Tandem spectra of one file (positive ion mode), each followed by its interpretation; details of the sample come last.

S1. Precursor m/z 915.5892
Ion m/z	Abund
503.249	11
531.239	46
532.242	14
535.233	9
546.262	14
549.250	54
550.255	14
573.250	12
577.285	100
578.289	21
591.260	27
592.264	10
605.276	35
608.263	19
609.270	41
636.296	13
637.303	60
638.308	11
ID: No annotation. Retention time: 9.8 min.

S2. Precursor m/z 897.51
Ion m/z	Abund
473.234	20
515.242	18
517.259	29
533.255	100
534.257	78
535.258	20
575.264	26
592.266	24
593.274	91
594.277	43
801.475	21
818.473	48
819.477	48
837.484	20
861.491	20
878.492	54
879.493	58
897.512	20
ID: No annotation. Retention time: 8.9 min.

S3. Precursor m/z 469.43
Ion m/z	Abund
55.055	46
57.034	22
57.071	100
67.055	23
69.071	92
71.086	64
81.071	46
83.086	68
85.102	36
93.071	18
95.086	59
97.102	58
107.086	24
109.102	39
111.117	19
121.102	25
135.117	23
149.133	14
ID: Fragments with one fitting formula: 109.102 C8H13+, 97.102 C7H13+, 95.086 C7H11+. Retention time: 8.5 min.

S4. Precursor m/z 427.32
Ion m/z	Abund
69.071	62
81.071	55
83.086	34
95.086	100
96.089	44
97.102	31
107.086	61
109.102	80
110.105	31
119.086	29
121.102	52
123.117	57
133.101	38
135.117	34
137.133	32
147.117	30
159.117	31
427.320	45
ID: Fragments with one fitting formula: 109.102 C8H13+, 95.086 C7H11+, 69.071 C5H9+. Retention time: 8.5 min.

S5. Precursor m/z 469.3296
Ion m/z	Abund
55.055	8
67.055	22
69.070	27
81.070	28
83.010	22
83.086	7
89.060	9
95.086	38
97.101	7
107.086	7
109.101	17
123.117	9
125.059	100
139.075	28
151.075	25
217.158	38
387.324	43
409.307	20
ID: Fragments with one fitting formula: 125.059 C7H9O2+, 95.086 C7H11+, 81.070 C6H9+. Retention time: 8.7 min.

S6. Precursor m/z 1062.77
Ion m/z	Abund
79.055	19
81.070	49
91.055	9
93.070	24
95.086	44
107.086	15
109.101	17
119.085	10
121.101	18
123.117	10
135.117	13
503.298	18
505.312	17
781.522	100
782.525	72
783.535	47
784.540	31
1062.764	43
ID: Fragments with one fitting formula: 95.086 C7H11+, 93.070 C7H9+, 81.070 C6H9+. Retention time: 10.6 min.

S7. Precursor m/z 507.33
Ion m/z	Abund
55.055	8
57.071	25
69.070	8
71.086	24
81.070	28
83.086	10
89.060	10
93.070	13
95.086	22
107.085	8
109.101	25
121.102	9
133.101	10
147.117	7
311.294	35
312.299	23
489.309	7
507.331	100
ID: Fragments with one fitting formula: 109.101 C8H13+, 81.070 C6H9+, 57.071 C4H9+. Retention time: 8.6 min.

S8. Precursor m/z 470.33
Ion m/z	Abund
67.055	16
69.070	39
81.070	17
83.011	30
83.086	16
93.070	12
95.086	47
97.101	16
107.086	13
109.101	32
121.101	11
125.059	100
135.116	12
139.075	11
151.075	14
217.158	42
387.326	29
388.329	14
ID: Fragments with one fitting formula: 109.101 C8H13+, 95.086 C7H11+, 69.070 C5H9+. Retention time: 8.7 min.

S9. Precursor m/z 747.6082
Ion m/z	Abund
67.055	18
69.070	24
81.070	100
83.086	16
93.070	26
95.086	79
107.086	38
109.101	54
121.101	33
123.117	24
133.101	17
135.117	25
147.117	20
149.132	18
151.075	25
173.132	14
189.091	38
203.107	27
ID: Fragments with one fitting formula: 109.101 C8H13+, 95.086 C7H11+, 81.070 C6H9+. Retention time: 10.3 min.

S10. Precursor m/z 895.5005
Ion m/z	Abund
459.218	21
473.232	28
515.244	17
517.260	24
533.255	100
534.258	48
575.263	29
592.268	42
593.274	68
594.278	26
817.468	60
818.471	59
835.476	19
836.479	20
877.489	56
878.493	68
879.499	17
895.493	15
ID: Not annotated. Retention time: 8.8 min.

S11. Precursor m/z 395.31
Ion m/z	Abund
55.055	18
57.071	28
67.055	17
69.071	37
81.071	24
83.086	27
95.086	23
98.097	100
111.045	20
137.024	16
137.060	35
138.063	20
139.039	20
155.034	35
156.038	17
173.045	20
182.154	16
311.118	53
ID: Fragments with one fitting formula: 155.034 C7H7O4+, 98.097 C6H12N+, 83.086 C6H11+. Retention time: 8.4 min.

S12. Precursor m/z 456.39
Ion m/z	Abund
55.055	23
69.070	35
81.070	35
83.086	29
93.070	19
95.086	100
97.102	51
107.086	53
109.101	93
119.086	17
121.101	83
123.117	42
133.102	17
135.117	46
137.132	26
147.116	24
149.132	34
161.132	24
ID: Tentative composition C31H51O2+. What was isolated is the M+1 isotope of that ion. Retention time: 10.1 min.

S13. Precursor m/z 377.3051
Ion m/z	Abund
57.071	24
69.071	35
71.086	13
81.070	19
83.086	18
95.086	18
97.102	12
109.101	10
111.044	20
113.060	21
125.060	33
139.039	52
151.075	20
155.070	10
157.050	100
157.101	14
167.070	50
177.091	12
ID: Fragments with one fitting formula: 139.039 C7H7O3+, 125.060 C7H9O2+, 69.071 C5H9+. Retention time: 8.7 min.

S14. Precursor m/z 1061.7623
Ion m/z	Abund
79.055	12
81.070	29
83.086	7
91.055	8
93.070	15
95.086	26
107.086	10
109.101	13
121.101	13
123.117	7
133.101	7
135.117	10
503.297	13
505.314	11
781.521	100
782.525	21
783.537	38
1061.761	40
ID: Fragments with one fitting formula: 95.086 C7H11+, 93.070 C7H9+, 81.070 C6H9+. Retention time: 10.6 min.

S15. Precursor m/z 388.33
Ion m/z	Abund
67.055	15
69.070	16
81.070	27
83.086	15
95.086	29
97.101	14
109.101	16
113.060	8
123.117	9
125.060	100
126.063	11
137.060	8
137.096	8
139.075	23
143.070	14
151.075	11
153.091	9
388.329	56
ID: Fragments with one fitting formula: 125.060 C7H9O2+, 95.086 C7H11+, 81.070 C6H9+. Retention time: 8.7 min.

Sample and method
Sample origin: Euphorbiaceae
Mass spectrometer: Q-Exactive Plus
Preparation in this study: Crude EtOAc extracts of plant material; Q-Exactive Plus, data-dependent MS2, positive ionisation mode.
Setting: New Caledonia
Material: plant crude extract
Extract: ethyl acetate
Method: Q-Exactive Plus, ddMS2, positive mode
Title: New Caledonian Euphorbiaceae part1
